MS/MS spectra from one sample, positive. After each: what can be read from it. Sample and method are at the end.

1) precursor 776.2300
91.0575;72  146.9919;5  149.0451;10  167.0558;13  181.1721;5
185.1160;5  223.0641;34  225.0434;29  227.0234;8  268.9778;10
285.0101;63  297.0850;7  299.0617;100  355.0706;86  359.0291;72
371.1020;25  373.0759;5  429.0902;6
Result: Likely siloxane background ion. Observed at 6.3 min.

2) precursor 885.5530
474.2049;4  475.2115;5(C29H31O6+)  519.2401;10(C32H31N4O3+)  547.2343;100(C33H31N4O4+)  579.2609;14(C34H35N4O5+)
606.2482;14(C35H34N4O6+•)  607.2560;60(C35H35N4O6+)  885.5555;9(C55H73N4O6+ (precursor))
Result: Tentatively Pheophytin-b, C=Cc1c(C)c2cc3nc(c4c5[nH]c(cc6nc(cc1[nH]2)C(C=O)=C6CC)c(C)c5C(=O)C4C(=O)OC)C(CCC(=O)OCC=C(C)CCCC(C)CCCC(C)CCCC(C)C)C3C or a related isomer (C55H72N4O6, [M+H]+). Observed at 6.3 min.
Candidates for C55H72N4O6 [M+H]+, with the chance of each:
  0.66 Pheophytin-b, C=Cc1c(C)c2cc3nc(c4c5[nH]c(cc6nc(cc1[nH]2)C(C=O)=C6CC)c(C)c5C(=O)C4C(=O)OC)C(CCC(=O)OCC=C(C)CCCC(C)CCCC(C)CCCC(C)C)C3C
  0.34 something else

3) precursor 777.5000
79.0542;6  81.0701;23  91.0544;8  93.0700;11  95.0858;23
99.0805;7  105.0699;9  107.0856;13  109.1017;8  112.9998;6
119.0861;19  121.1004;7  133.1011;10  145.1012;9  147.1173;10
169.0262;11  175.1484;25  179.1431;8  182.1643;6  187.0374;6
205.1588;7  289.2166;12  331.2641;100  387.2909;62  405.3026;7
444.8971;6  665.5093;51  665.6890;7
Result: Low-mass fragments fit 147.1173 C11H15+, 145.1012 C11H13+, 133.1011 C10H13+, 119.0861 C9H11+, 109.1017 C8H13+, 107.0856 C8H11+, 105.0699 C8H9+, 99.0805 C6H11O+, 95.0858 C7H11+, 93.0700 C7H9+, 91.0544 C7H7+, 81.0701 C6H9+, 79.0542 C6H7+. No formula scored well. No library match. Observed at 6.3 min.

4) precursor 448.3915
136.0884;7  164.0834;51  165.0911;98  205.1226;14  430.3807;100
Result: Losses from the precursor: H2O to 430.3807. Ranked ion formulas (unconfirmed): C27H50N3O2+ 0.57. If right, neutral C27H49N3O2, [M+H]+. Assuming C27H50N3O2+: main product ions: 430.3807 C27H48N3O+, 205.1226 C13H17O2+, 165.0911 C10H13O2+. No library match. Observed at 6.5 min.

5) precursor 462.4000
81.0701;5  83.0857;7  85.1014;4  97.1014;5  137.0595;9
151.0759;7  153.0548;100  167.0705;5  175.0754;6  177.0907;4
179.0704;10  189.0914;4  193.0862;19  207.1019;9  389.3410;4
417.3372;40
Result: Low-mass fragments fit 167.0705 C9H11O3+, 153.0548 C8H9O3+, 151.0759 C9H11O2+, 83.0857 C6H11+. No formula scored well. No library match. Observed at 6.5 min.

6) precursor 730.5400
79.0545;9(C6H7+)  81.0702;17(C6H9+)  83.0858;9(C6H11+)  85.1013;5(C6H13+)  93.0700;10(C7H9+)
95.0857;18(C7H11+)  97.1014;5(C7H13+)  107.0856;7(C8H11+)  109.1012;8(C8H13+)  121.1012;11(C9H13+)
135.1171;5(C10H15+)  169.0264;15(C4H10O5P+)  573.4888;100(C37H65O4+)  601.5191;27(C39H69O4+)
Result: Likely formula C40H73O8P ([M+NH4]+, ion C40H77NO8P+). Observed at 6.5 min.
Candidates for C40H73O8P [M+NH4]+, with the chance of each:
  0.10 CCC=CCC=CCC=CCCCCCCCCCC(=O)OC(COC(=O)CCCCCCCCCCCCCCC)COP(=O)(O)OC
  0.05 CCC=CCC=CCC=CCCCCCCCC(=O)OC(COC(=O)CCCCCCCCCCCCCCC)COP(=O)(O)OCCC (in silico)
  0.04 CCC=CCC=CCC=CCCCCCCCC(=O)OC(COC(=O)CCCCCCCCCCCCCCCCC)COP(=O)(O)OC
  0.81 something else

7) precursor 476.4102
81.0702;5(C6H9+)  85.1014;6(C6H13+)  95.0855;6(C7H11+)  151.0754;18(C9H11O2+)  165.0547;7(C9H9O3+)
165.0911;9(C10H13O2+)  167.0705;91(C9H11O3+)  177.0916;5(C11H13O2+)  179.0706;6(C10H11O3+)  181.0864;5(C10H13O3+)
189.0908;7(C12H13O2+)  193.0860;11(C11H13O3+)  203.1070;8(C13H15O2+)  207.1018;15(C12H15O3+)  217.1225;5(C14H17O2+)
221.1172;6(C13H17O3+)  235.1336;4(C14H19O3+)  403.3580;4(C27H47O2+ (C3H7NO lost))  413.3402;6  431.3524;100(C28H47O3+ (C2H7N lost))
Result: Best ion formula, uncertain: C30H54NO3+. This spectrum alone may not be enough to confirm it. Observed at 6.5 min.

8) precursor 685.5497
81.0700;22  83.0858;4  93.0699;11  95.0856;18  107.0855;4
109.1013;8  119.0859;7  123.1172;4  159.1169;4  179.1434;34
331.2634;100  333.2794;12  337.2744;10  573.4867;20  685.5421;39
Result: Low-mass fragments fit 119.0859 C9H11+, 109.1013 C8H13+, 95.0856 C7H11+, 93.0699 C7H9+, 81.0700 C6H9+. Ranked ion formulas (unconfirmed): C40H74N2NaO5+ 0.12. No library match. Observed at 6.5 min.

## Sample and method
Organism: Cucumis melo
MS platform: q-exactive
Time: 45 days plant
Material: leaf
Treatment: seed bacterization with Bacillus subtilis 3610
Study: Bacterized plants 2 - control and 3610
Tags: Bacillus, melon
MassIVE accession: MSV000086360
